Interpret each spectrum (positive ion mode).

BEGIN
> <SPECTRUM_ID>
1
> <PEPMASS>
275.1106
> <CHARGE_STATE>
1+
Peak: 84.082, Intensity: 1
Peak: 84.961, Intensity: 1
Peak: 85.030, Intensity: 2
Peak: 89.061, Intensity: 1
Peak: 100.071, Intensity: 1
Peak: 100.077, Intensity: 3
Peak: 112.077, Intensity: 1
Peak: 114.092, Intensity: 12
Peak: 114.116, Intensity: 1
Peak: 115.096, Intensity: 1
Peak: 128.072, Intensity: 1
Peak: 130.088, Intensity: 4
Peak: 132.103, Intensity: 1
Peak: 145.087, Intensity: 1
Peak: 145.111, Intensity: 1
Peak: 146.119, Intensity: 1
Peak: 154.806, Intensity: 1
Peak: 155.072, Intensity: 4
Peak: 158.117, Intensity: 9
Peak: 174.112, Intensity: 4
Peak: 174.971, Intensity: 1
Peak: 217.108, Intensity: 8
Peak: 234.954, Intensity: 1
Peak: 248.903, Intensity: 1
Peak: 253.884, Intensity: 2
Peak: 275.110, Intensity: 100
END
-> Reads as inorganic or metal-containing ion. A better scan would help confirm this. Confidence 0.76. tR 1.0 min.

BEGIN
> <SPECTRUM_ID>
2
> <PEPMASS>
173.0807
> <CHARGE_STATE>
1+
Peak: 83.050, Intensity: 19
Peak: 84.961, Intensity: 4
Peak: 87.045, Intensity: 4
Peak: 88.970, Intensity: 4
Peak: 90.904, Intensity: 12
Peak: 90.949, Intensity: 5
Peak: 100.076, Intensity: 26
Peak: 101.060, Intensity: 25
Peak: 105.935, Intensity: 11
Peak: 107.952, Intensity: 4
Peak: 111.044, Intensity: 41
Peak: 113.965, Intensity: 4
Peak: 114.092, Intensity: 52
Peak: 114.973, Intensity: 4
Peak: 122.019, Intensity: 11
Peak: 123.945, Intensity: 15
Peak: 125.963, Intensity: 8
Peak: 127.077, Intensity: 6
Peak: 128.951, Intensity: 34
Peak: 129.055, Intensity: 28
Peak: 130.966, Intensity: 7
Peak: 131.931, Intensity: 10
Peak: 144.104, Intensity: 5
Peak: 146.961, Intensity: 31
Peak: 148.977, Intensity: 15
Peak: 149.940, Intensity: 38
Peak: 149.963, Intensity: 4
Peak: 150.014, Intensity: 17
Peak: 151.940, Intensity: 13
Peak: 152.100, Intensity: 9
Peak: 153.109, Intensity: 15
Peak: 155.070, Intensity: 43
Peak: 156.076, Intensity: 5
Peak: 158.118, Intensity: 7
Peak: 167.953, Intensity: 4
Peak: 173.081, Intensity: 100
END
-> Ion formula probably C8H13O4+. Some main peaks are unassigned, so the spectrum may be mixed. tR 1.0 min.

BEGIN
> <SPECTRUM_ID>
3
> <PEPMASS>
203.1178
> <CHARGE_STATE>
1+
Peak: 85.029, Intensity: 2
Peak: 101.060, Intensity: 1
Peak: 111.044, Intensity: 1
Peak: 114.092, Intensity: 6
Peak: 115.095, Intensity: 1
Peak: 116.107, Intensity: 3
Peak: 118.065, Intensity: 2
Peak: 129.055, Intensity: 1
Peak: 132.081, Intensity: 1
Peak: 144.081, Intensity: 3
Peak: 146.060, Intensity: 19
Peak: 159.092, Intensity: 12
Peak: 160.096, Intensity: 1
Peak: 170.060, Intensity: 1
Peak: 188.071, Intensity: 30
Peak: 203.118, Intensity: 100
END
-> Ion formula C12H15N2O+; adduct and structure open. A better scan would help confirm this. Confidence 0.93. tR 1.0 min.

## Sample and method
Species: Homo sapiens
MS platform: Q Exactive
Preparation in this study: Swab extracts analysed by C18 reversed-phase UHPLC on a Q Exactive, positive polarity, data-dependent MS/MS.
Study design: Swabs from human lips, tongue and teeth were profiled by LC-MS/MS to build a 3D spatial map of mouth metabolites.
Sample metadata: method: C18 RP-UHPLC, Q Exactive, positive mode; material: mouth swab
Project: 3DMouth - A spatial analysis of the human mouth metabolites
Tags: Human, Swab, Mouth, Teeth
MassIVE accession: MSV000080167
